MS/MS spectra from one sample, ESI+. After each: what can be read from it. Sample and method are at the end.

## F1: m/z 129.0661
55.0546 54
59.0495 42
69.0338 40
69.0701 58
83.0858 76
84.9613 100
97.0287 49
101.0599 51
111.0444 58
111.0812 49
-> The ion is C5H9N2O2+. Retention time: 478 s.

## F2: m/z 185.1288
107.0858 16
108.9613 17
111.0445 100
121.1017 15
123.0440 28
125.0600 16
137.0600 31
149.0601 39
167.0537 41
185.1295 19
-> Best ion formula, uncertain: C9H17N2O2+. Retention time: 478 s.

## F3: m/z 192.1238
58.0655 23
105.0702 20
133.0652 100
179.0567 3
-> Best ion formula, uncertain: C8H18NO4+. This spectrum alone may not be enough to confirm it. Retention time: 478 s.

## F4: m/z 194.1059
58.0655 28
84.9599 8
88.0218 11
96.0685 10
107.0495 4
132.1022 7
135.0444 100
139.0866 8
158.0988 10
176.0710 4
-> Small ions: 139.0866 C7H11N2O+, 58.0655 C3H8N+. Retention time: 480 s.

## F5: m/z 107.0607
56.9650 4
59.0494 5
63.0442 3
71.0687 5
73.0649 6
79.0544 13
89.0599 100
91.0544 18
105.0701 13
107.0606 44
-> Small ions: 79.0544 C6H7+. Retention time: 480 s.

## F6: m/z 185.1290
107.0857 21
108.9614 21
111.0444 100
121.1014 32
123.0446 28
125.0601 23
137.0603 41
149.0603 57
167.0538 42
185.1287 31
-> Best ion formula, uncertain: C9H17N2O2+. Retention time: 482 s.

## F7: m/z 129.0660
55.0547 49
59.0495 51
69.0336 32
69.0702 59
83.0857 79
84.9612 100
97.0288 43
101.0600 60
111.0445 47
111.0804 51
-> The ion is C5H9N2O2+. Retention time: 483 s.

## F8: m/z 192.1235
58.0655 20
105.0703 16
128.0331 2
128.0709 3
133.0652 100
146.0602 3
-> Best ion formula, uncertain: C8H18NO4+. This spectrum alone may not be enough to confirm it. Retention time: 483 s.

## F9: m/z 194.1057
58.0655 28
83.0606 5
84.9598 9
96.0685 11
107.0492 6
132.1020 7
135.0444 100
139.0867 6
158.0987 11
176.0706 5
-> Small ions: 139.0867 C7H11N2O+, 58.0655 C3H8N+. Retention time: 483 s.

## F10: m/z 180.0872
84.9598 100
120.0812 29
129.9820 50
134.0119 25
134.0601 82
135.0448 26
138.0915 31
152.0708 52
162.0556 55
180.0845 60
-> No confident match or formula. Retention time: 483 s.

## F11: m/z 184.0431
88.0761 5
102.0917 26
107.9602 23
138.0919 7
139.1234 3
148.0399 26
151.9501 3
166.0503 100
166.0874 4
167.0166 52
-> Neutral losses: NH3 to 167.0166. Retention time: 484 s.

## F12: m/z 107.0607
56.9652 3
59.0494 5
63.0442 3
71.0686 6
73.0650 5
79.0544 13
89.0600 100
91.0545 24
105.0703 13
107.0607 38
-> Best ion formula, uncertain: C6H7N2+. This spectrum alone may not be enough to confirm it. Some main peaks are unassigned, so the spectrum may be mixed. Retention time: 484 s.

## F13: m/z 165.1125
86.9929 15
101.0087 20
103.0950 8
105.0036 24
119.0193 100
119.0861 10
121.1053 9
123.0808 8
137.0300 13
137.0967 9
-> Best ion formula, uncertain: C7H17O4+. This spectrum alone may not be enough to confirm it. Some main peaks are unassigned, so the spectrum may be mixed. Retention time: 484 s.

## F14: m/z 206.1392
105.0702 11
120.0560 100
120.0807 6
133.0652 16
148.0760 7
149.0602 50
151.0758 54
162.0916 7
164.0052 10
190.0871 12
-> Small ions: 120.0560 C6H6N3+. Retention time: 485 s.

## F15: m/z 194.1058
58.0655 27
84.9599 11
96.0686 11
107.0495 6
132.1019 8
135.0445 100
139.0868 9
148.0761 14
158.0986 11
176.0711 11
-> Small ions: 139.0868 C7H11N2O+, 58.0655 C3H8N+. Retention time: 487 s.

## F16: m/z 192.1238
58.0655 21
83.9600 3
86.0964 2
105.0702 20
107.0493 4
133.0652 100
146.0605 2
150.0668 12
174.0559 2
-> Best ion formula, uncertain: C8H18NO4+. This spectrum alone may not be enough to confirm it. Retention time: 487 s.

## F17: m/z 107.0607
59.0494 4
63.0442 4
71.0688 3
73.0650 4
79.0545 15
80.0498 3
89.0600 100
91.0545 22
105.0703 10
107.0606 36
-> Small ions: 79.0545 C6H7+. Retention time: 488 s.

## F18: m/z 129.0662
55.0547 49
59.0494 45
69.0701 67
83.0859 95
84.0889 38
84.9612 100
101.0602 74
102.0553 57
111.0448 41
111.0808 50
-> The ion is C5H9N2O2+. Retention time: 488 s.

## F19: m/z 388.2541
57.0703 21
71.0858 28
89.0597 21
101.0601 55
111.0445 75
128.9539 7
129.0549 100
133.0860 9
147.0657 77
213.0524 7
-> Reads as magnesium adduct ion (MgC18H38NO6+). Retention time: 489 s.

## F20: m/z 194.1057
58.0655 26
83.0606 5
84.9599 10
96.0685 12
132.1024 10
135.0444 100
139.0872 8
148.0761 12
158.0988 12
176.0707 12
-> Small ions: 139.0872 C7H11N2O+, 83.0606 C4H7N2+, 58.0655 C3H8N+. Retention time: 490 s.

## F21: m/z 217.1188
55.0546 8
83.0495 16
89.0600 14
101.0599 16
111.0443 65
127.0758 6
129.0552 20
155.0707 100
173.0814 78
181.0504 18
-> Best ion formula, uncertain: C9H17N2O4+. This scan alone may not settle the call. Retention time: 491 s.
Fragment ions: 173.0814: C8H13O4+ (CH4N2 lost); 155.0707: C8H11O3+ (CH6N2O lost); 129.0552: C6H9O3+ (C3H8N2O lost); 127.0758: C7H11O2+ (C2H6N2O2 lost); 111.0443: C6H7O2+; 101.0599: C5H9O2+; 89.0600: C4H9O2+; 83.0495: C5H7O+; 55.0546: C4H7+

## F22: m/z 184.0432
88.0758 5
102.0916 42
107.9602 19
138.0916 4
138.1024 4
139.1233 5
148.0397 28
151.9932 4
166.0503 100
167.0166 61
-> Neutral losses: NH3 to 167.0166. Retention time: 491 s.

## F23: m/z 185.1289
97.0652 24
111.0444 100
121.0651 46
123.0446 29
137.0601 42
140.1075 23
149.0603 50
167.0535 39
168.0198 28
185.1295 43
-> Best ion formula, uncertain: C9H17N2O2+. Retention time: 491 s.
Fragment ions: 185.1295: C9H17N2O2+ (precursor); 140.1075: C8H14NO+ (CH3NO lost); 121.0651: C8H9O+ (CH8N2O lost); 111.0444: C6H7O2+ (C3H10N2 lost); 97.0652: C6H9O+ (C3H8N2O lost)

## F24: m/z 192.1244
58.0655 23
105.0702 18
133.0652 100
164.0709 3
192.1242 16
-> Best ion formula, uncertain: C9H14N5+. This scan alone may not settle the call. Retention time: 492 s.

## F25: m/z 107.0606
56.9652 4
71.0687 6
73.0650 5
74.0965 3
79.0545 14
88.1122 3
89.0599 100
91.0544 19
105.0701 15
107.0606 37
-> Small ions: 79.0545 C6H7+. Retention time: 493 s.

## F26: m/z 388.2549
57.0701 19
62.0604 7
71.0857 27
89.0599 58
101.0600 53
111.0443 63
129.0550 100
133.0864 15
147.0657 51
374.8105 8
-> Reads as magnesium adduct ion (MgC18H38NO6+). Retention time: 493 s.

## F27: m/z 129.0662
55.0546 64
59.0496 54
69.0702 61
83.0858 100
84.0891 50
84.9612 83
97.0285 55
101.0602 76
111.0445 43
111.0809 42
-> The ion is C5H9N2O2+. Retention time: 493 s.

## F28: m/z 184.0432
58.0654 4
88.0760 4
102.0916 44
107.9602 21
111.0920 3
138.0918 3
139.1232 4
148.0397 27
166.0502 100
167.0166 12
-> Neutral losses: NH3 to 167.0166. Retention time: 495 s.

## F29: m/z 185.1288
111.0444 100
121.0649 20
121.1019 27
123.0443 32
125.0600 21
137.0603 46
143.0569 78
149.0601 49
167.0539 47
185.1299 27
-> Best ion formula, uncertain: C9H17N2O2+. Retention time: 495 s.

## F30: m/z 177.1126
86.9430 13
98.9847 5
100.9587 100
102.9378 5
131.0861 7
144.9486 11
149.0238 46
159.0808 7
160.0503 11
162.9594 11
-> Best ion formula, uncertain: C8H17O4+. This spectrum alone may not be enough to confirm it. Some main peaks are unassigned, so the spectrum may be mixed. Retention time: 495 s.

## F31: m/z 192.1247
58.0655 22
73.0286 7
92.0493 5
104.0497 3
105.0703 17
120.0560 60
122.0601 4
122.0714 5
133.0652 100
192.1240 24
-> Best ion formula, uncertain: C9H14N5+. This scan alone may not settle the call. Retention time: 496 s.

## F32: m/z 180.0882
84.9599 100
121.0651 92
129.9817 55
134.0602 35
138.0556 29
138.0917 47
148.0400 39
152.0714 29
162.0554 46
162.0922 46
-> Best ion formula, uncertain: C7H10N5O+. This spectrum alone may not be enough to confirm it. Retention time: 496 s.

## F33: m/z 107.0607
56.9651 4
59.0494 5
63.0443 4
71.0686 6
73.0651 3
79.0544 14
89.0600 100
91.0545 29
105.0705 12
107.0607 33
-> Small ions: 79.0544 C6H7+. Retention time: 497 s.

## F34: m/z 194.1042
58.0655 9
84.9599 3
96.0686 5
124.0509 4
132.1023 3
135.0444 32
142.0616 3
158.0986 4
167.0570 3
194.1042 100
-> C8H12N5O+; most likely C8H11N5O as [M+H]+. No structure assigned. Retention time: 498 s.

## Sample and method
Instrument: Q Exactive
Preparation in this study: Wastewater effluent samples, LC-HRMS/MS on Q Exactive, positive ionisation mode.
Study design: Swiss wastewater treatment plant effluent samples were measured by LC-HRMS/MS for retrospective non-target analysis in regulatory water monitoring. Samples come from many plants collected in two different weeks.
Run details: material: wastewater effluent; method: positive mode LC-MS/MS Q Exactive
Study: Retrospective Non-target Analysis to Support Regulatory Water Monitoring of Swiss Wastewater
Keywords: wastewater, wastewater effluent
